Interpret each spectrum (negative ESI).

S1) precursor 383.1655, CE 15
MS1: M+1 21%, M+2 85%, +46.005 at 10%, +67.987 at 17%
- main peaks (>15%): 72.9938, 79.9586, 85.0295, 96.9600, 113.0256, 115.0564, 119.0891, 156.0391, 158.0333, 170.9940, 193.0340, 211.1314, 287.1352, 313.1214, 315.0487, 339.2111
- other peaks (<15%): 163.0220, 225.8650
No confident match or formula. It comes off at 335 s.

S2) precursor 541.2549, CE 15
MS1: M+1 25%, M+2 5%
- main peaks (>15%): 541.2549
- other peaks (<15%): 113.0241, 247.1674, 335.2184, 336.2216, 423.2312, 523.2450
Losses from the precursor: H2O to 523.2450. Candidate ion formulas, none certain: C29H37N2O8- 0.41. It comes off at 360 s.

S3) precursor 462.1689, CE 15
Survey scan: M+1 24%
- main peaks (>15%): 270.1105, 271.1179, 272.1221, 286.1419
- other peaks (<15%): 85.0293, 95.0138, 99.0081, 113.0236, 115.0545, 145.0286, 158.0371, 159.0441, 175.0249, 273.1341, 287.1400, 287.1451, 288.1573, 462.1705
Candidate ion formulas, none certain: C23H29NO7P- 0.70. Top candidate: [M-H]- of C23H30NO7P. It comes off at 376 s.

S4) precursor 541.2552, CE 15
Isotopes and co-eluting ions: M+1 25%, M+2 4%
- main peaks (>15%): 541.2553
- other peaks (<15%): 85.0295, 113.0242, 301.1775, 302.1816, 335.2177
Candidate ion formulas, none certain: C27H42O9P- 0.41; C29H37N2O8- 0.11. It comes off at 381 s.

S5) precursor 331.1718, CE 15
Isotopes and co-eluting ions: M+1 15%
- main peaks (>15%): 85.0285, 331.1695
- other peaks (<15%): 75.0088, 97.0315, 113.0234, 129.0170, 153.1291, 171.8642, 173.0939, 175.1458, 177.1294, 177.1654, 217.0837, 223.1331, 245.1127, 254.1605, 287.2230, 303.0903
No annotation. It comes off at 424 s.

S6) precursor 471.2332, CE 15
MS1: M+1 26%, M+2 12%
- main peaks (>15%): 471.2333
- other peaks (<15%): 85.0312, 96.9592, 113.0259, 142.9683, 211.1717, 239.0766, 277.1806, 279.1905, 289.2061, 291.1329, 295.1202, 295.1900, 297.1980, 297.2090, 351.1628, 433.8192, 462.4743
Candidate ion formulas, none certain: C26H35N2O4S- 0.11. It comes off at 429 s.

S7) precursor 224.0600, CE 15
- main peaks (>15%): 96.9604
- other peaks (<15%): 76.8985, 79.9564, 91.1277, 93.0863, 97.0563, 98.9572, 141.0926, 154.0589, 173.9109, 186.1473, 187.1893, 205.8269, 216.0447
Reads as multiply charged ion. Another ion of the same compound would help confirm this. Estimated probability 0.90. It comes off at 432 s.

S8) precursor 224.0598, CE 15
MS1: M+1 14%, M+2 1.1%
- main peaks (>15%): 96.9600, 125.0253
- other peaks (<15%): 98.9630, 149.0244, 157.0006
Reads as multiply charged ion. Another ion of the same compound would help confirm this. Estimated probability 0.90. It comes off at 441 s.

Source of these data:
Mass spectrometer: Waters SYNAPT G2-S
